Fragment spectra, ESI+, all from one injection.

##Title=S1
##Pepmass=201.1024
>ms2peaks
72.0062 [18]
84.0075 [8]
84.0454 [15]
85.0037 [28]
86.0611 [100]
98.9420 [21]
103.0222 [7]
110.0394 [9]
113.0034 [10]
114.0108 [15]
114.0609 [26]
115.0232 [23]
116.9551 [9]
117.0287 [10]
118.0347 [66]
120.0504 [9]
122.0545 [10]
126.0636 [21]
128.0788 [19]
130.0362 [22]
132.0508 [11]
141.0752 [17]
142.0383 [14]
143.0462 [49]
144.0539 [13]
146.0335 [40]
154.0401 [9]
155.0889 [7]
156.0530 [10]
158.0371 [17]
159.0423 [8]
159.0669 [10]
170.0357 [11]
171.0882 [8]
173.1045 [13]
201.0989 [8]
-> Fragments with one fitting formula: 159.0669 C8H7N4+. Retention 1.0 min.

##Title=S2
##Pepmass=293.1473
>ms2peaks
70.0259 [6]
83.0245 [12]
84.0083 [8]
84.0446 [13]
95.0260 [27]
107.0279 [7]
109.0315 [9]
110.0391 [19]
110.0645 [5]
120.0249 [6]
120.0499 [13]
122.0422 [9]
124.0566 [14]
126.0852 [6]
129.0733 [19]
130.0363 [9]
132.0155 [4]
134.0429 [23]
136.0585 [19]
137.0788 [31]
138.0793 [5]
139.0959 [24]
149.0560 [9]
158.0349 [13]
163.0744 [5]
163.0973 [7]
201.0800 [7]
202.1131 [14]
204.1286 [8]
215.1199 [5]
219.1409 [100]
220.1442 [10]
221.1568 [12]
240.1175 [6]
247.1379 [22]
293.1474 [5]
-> Fragments with one fitting formula: 84.0446 C4H6NO+, 84.0083 C3H2NO2+, 83.0245 C3H3N2O+. Retention 0.9 min.

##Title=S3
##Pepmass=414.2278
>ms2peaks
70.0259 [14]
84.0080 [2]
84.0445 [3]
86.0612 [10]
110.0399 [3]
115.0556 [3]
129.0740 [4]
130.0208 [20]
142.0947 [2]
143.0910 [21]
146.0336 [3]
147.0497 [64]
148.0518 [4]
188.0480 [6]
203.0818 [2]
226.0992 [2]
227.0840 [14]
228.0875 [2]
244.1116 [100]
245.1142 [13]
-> Probably not a sample metabolite as such: magnesium adduct ion, MgC18H36N3O4S+. Estimated probability 0.63. Retention 1.0 min.

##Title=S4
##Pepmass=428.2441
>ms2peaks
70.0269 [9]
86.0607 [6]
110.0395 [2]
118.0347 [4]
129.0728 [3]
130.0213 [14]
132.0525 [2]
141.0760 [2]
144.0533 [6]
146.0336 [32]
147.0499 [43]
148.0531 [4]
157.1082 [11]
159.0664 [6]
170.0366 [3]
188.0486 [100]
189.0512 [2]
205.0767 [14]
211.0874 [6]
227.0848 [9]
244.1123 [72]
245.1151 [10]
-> Fragments with one fitting formula: 159.0664 C8H7N4+, 157.1082 C6H13N4O+. Retention 0.9 min.

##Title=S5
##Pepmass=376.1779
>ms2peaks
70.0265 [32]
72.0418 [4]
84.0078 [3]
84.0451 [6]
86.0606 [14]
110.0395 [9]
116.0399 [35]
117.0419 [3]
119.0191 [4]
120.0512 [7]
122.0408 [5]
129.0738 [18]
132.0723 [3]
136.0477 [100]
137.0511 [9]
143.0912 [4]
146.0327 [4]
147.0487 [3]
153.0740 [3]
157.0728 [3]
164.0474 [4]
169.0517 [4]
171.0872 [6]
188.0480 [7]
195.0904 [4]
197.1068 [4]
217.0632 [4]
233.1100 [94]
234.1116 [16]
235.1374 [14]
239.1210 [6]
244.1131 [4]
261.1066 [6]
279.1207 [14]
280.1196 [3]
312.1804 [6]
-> Fragments with one fitting formula: 171.0872 C6H11N4O2+, 86.0606 C4H8NO+. Retention 1.0 min.

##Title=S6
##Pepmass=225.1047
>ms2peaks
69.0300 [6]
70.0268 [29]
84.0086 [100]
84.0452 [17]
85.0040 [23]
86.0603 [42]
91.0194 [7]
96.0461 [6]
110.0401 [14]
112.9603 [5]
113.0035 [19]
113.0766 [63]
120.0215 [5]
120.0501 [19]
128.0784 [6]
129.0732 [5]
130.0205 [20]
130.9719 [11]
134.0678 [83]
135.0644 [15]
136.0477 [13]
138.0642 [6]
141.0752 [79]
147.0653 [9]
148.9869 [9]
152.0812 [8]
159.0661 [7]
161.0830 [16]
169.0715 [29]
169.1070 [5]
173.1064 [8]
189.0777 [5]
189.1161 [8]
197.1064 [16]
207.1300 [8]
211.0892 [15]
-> Fragments with one fitting formula: 86.0603 C4H8NO+. Retention 1.1 min.

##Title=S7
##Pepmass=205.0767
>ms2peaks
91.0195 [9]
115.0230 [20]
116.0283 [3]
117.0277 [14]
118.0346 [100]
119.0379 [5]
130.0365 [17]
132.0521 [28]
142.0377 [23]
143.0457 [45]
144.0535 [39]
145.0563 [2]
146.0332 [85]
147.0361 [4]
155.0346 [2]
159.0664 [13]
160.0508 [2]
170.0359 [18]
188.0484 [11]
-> Unassigned. Retention 0.8 min.

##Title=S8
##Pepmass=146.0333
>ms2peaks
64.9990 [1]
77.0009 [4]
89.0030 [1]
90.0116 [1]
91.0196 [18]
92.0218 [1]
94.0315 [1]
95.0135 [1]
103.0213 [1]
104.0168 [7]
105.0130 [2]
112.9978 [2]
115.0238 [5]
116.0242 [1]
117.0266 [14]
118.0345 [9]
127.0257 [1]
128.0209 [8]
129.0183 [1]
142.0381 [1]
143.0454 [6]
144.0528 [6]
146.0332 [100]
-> No confident match or formula. Retention 1.2 min.

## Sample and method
Organism or sample type: Staphylococcus sp.
Instrument: impact HD
Preparation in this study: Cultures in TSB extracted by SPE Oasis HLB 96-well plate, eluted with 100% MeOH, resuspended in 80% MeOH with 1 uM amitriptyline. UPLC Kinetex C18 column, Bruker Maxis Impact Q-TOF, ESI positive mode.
Medium: TSB
Setting: human skin isolate
Extract: SPE HLB, 100% MeOH elution
Material: culture extract of skin isolate
Dataset: Human Skin Microbiome Isolates
Accession: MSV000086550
